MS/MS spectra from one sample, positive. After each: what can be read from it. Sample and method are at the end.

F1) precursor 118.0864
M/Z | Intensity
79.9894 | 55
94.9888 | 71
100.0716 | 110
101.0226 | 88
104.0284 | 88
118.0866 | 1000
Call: Ion formula C5H12NO2+; adduct and structure open. Eluted at 4.6 min.

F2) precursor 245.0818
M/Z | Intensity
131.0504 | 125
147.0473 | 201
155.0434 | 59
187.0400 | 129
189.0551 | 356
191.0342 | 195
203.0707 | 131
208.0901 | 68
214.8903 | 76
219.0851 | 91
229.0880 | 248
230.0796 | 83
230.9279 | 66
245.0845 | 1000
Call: Neutral losses: C2H2O to 203.0707. No confident formula. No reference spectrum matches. Eluted at 4.6 min.

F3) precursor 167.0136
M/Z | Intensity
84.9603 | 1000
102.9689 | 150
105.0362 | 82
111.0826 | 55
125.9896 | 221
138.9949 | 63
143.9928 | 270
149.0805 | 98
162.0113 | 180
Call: Probably not a sample metabolite as such: manganese adduct ion, MnC6H10NO+. Eluted at 4.7 min.

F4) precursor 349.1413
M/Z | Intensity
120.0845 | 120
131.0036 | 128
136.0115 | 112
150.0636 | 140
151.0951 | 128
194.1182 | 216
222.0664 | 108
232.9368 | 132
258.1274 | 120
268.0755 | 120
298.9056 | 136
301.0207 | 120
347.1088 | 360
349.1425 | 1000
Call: Ion formula probably C20H22NaO4+. Another ion of the same compound would help confirm this. Eluted at 4.8 min.

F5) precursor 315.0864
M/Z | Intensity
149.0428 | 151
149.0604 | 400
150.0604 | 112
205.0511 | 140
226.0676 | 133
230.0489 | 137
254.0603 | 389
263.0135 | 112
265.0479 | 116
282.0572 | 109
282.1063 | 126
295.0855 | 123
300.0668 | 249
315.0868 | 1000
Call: Ion formula C17H15O6+; adduct and structure open. Eluted at 4.8 min.

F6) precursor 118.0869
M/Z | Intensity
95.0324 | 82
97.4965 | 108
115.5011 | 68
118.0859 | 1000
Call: Ion formula probably C5H12NO2+. A better scan would help confirm this. Eluted at 4.8 min.

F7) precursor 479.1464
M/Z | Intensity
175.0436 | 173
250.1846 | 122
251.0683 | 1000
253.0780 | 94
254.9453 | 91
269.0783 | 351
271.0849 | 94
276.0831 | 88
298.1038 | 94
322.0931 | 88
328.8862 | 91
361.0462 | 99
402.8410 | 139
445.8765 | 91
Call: Ion formula C28H24NaO6+; adduct and structure open. A better scan would help confirm this. Eluted at 4.8 min.

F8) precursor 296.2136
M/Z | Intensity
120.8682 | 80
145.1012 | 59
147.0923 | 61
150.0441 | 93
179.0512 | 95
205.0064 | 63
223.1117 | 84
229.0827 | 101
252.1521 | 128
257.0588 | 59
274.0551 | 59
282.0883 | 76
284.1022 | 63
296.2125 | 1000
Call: Ion formula probably C19H26N3+. A better scan would help confirm this. Eluted at 4.8 min.

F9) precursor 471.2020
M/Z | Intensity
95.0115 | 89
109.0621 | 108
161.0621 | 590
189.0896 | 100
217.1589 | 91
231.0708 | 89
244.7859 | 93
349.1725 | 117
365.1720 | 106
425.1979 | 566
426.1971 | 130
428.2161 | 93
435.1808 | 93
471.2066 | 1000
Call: Neutral losses: 2 H2O to 435.1808, CH2O2 to 425.1979. No confident formula. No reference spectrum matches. Eluted at 4.9 min.

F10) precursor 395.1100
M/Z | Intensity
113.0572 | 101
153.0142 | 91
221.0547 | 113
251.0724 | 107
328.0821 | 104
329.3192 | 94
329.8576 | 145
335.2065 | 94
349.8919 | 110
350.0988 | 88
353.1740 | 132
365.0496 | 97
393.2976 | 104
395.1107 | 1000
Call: Ion formula C20H20NaO7+; adduct and structure open. A better scan would help confirm this. Eluted at 4.9 min.

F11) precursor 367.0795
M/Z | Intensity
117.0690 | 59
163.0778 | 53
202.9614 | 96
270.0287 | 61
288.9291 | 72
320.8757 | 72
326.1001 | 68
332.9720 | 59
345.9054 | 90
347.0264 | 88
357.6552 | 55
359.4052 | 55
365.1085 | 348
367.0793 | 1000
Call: Ion formula probably C18H16NaO7+. A better scan would help confirm this. Eluted at 4.9 min.

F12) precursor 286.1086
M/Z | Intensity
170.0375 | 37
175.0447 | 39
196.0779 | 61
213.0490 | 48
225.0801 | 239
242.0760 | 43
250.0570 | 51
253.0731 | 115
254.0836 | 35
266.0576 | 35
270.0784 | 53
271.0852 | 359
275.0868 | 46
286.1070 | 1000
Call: Likely formula C16H15NO4 ([M+H]+, ion C16H16NO4+). Eluted at 4.9 min.
Structure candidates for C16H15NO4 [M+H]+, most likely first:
Arborinine, COc1cc2c(c(O)c1OC)c(=O)c1ccccc1n2C: 21%
2-hydroxy-1,3-dimethoxy-10-methylacridin-9-one, COc1cc2c(c(OC)c1O)c(=O)c1ccccc1n2C: 5%
4-hydroxy-2,3-dimethoxy-10-methylacridin-9-one, COc1cc2c(=O)c3ccccc3n(C)c2c(O)c1OC: 3%
none of these: 71%

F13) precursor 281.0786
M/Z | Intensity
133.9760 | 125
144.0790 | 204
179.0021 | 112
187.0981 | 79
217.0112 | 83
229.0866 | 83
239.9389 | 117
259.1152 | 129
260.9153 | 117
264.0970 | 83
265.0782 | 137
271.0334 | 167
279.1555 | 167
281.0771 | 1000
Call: Ion formula C15H14NaO4+; adduct and structure open. Another ion of the same compound would help confirm this. Eluted at 4.9 min.

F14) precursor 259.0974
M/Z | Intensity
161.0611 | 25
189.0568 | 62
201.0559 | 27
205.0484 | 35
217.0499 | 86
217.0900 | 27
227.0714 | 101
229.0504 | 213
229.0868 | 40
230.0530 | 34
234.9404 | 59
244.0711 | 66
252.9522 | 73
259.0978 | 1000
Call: Likely formula C15H14O4 ([M+H]+, ion C15H15O4+). Eluted at 5.0 min.
Structure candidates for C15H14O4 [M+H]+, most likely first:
Xanthoxyletin, COc1c2c(cc3oc(=O)ccc13)OC(C)(C)C=C2: 24%
5-Methoxyseselin, COc1cc2c(c3oc(=O)ccc13)C=CC(C)(C)O2: 7%
none of these: 69%
Peaks:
201.0559: C12H9O3+
205.0484: C11H9O4+
217.0499: C12H9O4+
227.0714: C14H11O3+
229.0504: C13H9O4+
229.0868: C14H13O3+
259.0978: precursor

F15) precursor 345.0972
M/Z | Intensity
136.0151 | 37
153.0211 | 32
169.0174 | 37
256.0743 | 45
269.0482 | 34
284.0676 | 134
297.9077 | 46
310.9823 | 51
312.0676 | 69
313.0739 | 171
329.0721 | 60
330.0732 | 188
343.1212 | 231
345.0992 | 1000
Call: Likely formula C18H16O7 ([M+H]+, ion C18H17O7+). Eluted at 5.0 min.

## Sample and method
Source: Citrus sinensis
Instrument: maXis 4G
Preparation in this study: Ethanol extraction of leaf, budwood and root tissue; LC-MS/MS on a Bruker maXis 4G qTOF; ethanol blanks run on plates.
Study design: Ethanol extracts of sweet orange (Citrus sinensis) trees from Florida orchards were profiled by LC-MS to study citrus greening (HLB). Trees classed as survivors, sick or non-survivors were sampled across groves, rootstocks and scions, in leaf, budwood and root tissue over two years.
Sample: extract: ethanol; material: Leaf; disease rating: 1.5; strain: Hamlin scion; genotype: rootstock Swingle; health: Survivor; setting: orchard grove
Title: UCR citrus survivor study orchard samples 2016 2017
